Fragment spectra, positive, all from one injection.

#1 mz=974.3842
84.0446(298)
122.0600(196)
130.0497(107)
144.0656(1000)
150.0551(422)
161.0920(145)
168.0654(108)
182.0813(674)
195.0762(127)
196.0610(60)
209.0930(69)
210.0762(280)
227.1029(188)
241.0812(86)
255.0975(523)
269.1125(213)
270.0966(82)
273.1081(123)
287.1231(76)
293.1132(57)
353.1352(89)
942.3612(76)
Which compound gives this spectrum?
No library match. No confident formula. Fragments with one fitting formula: 168.0654 C8H10NO3+, 161.0920 C6H13N2O3+, 144.0656 C6H10NO3+, 130.0497 C5H8NO3+, 122.0600 C7H8NO+, 84.0446 C4H6NO+. It comes off at 254 s.

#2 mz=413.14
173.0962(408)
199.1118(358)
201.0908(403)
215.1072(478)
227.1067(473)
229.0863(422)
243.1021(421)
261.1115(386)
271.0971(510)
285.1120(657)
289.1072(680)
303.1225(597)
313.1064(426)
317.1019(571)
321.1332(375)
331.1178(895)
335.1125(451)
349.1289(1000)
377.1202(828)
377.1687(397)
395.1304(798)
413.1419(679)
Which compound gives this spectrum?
Reads as calcium adduct ion (CaC14H31NO8S+). A better scan would help confirm this. Estimated probability 0.84. It comes off at 257 s.

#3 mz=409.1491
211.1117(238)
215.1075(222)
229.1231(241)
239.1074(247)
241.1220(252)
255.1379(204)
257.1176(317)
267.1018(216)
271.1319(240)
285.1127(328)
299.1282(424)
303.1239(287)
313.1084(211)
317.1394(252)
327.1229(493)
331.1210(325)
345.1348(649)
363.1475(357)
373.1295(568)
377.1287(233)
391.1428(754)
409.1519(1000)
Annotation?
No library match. No confident formula. It comes off at 254 s.

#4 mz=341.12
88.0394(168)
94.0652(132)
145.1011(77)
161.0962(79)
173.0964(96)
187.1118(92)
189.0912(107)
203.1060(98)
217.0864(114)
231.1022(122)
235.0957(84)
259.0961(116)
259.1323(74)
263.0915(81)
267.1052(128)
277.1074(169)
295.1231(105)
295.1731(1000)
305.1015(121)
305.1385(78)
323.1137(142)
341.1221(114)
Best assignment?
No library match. No confident formula. Fragments with one fitting formula: 94.0652 C6H8N+, 88.0394 C3H6NO2+. It comes off at 253 s.

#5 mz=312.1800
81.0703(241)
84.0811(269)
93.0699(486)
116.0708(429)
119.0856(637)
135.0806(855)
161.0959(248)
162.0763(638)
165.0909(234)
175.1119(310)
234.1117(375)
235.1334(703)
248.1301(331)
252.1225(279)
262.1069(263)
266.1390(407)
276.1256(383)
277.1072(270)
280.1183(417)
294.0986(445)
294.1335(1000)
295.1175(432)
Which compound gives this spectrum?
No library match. No confident formula. Fragments with one fitting formula: 162.0763 C6H12NO4+, 161.0959 C11H13O+, 135.0806 C9H11O+, 119.0856 C9H11+, 116.0708 C5H10NO2+, 93.0699 C7H9+, 84.0811 C5H10N+, 81.0703 C6H9+. It comes off at 257 s.

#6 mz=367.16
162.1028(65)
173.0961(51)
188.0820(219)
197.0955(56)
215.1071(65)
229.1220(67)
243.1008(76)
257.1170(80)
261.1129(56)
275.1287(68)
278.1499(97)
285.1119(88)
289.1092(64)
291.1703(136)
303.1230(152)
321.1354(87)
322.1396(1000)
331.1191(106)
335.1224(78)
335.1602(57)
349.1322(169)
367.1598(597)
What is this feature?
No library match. No confident formula. Fragments with one fitting formula: 162.1028 C9H12N3+. It comes off at 257 s.

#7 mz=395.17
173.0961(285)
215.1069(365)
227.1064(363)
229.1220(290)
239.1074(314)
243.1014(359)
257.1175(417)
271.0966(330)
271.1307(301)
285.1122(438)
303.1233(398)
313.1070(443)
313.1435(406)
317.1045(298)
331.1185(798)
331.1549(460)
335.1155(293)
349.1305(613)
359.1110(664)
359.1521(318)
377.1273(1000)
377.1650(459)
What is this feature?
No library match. No confident formula. It comes off at 259 s.

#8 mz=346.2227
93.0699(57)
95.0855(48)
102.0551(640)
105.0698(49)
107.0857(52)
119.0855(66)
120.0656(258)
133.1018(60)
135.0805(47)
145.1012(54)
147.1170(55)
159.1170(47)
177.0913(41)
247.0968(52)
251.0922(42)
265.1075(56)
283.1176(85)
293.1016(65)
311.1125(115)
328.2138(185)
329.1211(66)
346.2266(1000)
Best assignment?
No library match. No confident formula. Fragments with one fitting formula: 135.0805 C9H11O+, 120.0656 C4H10NO3+, 119.0855 C9H11+, 107.0857 C8H11+, 105.0698 C8H9+, 102.0551 C4H8NO2+, 95.0855 C7H11+, 93.0699 C7H9+. It comes off at 256 s.

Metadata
Source given for the study: environmental samples
Mass spectrometer: Q Exactive
Method: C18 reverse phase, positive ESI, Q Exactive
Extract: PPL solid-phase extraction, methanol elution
Material: seawater dissolved organic matter
Latitude and longitude as deposited: 34.85 N, 121.43 W
Study: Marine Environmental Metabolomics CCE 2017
